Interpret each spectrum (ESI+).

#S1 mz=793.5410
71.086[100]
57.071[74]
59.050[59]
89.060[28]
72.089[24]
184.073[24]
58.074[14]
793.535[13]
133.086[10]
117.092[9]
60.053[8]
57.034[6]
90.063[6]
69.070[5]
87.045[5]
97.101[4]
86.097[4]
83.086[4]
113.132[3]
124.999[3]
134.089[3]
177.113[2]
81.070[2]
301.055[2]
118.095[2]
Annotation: Best ion formula, uncertain: C40H82KO12+. Another ion of the same compound would help confirm this. Confidence 0.63.
Peak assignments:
- m/z 793.535 precursor
- m/z 184.073 C9H12O4+•
- m/z 133.086 C6H13O3+
- m/z 117.092 C6H13O2+
- m/z 97.101 C7H13+
- m/z 89.060 C4H9O2+
- m/z 71.086 C5H11+
- m/z 69.070 C5H9+
- m/z 59.050 C3H7O+
- m/z 57.071 C4H9+
- m/z 57.034 C3H5O+

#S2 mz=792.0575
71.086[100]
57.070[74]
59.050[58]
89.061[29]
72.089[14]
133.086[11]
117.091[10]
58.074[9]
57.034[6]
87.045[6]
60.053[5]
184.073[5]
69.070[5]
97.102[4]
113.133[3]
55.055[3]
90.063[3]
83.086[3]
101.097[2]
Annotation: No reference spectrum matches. No formula scored well. By mass alone: 117.091 C6H13O2+, 89.061 C4H9O2+, 87.045 C4H7O2+, 71.086 C5H11+, 59.050 C3H7O+, 57.070 C4H9+, 57.034 C3H5O+. Commonly read as 89.061 (polyethylene glycol unit), though other structures fit.

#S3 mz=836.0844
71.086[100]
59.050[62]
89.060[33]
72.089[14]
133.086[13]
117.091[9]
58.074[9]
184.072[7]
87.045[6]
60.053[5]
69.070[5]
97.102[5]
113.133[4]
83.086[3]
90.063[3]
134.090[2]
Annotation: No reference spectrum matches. No formula scored well. By mass alone: 117.091 C6H13O2+, 89.060 C4H9O2+, 87.045 C4H7O2+, 71.086 C5H11+, 69.070 C5H9+. Commonly read as 89.060 (polyethylene glycol unit), though other structures fit.

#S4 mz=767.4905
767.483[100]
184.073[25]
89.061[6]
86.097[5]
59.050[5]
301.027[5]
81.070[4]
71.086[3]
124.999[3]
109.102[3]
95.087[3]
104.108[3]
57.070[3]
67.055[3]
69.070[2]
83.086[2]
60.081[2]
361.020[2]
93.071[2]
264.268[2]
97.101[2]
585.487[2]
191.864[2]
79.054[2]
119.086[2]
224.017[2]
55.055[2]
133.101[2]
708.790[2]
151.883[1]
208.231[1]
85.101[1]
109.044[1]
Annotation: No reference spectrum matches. No formula scored well. By mass alone: 133.101 C10H13+, 119.086 C9H11+, 109.102 C8H13+, 104.108 C5H14NO+, 97.101 C7H13+, 86.097 C5H12N+, 85.101 C6H13+, 83.086 C6H11+, 81.070 C6H9+, 79.054 C6H7+, 71.086 C5H11+, 69.070 C5H9+, 67.055 C5H7+, 60.081 C3H10N+, 59.050 C3H7O+, 57.070 C4H9+, 55.055 C4H7+.

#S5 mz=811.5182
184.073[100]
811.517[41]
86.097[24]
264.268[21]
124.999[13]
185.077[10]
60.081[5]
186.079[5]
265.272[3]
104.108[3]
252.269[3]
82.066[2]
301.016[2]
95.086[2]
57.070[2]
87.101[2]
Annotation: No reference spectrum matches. No formula scored well. By mass alone: 86.097 C5H12N+, 60.081 C3H10N+.

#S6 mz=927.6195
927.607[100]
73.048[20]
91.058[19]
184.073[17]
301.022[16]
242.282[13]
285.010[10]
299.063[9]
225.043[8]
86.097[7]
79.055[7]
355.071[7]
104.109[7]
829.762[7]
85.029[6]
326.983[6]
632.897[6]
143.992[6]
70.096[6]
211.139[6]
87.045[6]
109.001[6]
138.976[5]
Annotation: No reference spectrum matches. No formula scored well. By mass alone: 87.045 C4H7O2+, 86.097 C5H12N+, 85.029 C4H5O2+, 79.055 C6H7+.

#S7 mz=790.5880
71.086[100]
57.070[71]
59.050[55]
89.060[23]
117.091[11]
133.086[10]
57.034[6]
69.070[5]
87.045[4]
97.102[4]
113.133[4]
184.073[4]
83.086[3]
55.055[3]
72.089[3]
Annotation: Tentatively CCCCCCCCCCCCCOCCOCCOCCOCCOCCOCCOCCOCCOCCOCCOCCOCCOCCO or a related isomer (C39H80O14, [M+NH4]+). Confidence 0.52.
Peak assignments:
- m/z 133.086 C6H13O3+
- m/z 117.091 C6H13O2+
- m/z 89.060 C4H9O2+
- m/z 87.045 C4H7O2+
- m/z 71.086 C5H11+
- m/z 69.070 C5H9+
- m/z 59.050 C3H7O+
- m/z 57.070 C4H9+
- m/z 57.034 C3H5O+

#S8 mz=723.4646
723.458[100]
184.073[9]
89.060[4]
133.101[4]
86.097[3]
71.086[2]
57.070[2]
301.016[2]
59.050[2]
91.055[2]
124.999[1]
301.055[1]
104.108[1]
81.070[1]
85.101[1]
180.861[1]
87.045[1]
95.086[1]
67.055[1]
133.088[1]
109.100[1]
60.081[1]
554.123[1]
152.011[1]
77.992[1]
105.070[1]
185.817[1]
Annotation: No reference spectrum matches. No formula scored well. By mass alone: 133.101 C10H13+, 105.070 C8H9+, 104.108 C5H14NO+, 95.086 C7H11+, 91.055 C7H7+, 89.060 C4H9O2+, 87.045 C4H7O2+, 86.097 C5H12N+, 85.101 C6H13+, 81.070 C6H9+, 71.086 C5H11+, 67.055 C5H7+, 60.081 C3H10N+, 59.050 C3H7O+, 57.070 C4H9+. Commonly read as 104.108 (choline), 91.055 (benzyl or tropylium), 89.060 (polyethylene glycol unit), though other structures fit.

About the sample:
Species named by the depositors: Rattus norvegicus
Acquired on: Thermo Q Exactive HF-X Orbitrap
Run details: method: positive ion mode, reversed phase HSS T3; material: Rat H9C2 cell line; chromatography: Reversed phase; ACQUITY UPLC HSS T3 (100 x 2.1mm,1.8um)
Project: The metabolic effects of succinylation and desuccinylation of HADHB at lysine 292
